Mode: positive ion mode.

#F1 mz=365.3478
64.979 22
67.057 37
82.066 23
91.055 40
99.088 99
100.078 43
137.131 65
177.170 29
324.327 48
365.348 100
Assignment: Tentative composition C23H45N2O+. A better scan would help confirm this. Retention 3.0 min.

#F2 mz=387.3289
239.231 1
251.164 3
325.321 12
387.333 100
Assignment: Tentative composition C23H44N2NaO+. This ion alone may not settle the call. Estimated probability 0.87. Retention 3.0 min.
Fragment ions: 325.321 = C20H41N2O+ loss of C3H3Na | 387.333 = precursor

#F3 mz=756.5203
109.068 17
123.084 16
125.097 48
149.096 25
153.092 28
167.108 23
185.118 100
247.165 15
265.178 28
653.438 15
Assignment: Tentative composition C41H75NO9P+. A better scan would help confirm this. Estimated probability 0.67. Retention 3.1 min.
Fragment ions: 125.097 = C8H13O+ | 149.096 = C10H13O+ | 153.092 = C9H13O2+ | 185.118 = C10H17O3+ | 265.178 = C16H25O3+

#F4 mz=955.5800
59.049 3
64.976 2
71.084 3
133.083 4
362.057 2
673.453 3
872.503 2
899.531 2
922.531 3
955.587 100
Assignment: Low-mass fragments fit 71.084 C5H11+, 59.049 C3H7O+. No formula scored well. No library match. Retention 3.1 min.

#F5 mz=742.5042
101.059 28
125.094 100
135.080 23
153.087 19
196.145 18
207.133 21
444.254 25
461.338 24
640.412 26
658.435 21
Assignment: Tentative composition C40H72NO11+. Estimated probability 0.78. Retention 3.2 min.
Fragment ions: 101.059 = C5H9O2+ | 135.080 = C9H11O+ | 658.435 = C38H60NO8+ loss of C2H12O3

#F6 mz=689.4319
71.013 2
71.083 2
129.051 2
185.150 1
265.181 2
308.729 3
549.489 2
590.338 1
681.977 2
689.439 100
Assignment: Low-mass fragments fit 71.013 C3H3O2+. No formula scored well. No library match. Retention 3.2 min.

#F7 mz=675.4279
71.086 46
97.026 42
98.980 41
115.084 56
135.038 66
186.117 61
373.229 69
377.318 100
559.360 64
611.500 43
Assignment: Tentative composition C40H60NaO7+. A better scan would help confirm this. Retention 3.3 min.

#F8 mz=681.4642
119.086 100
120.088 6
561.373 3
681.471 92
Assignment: Tentative composition C35H70O10P+. Retention 3.3 min.
Fragment ions: 119.086 = C9H11+ | 681.471 = precursor

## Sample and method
Sample origin: Antarctic bacteria
Instrument: Agilent QTOF
This injection: treatment: sodium nitroprusside (SNP); medium: SCA
Data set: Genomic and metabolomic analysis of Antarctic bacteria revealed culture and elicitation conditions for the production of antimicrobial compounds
Keywords: Metabolome, Antarctic, Bacteria
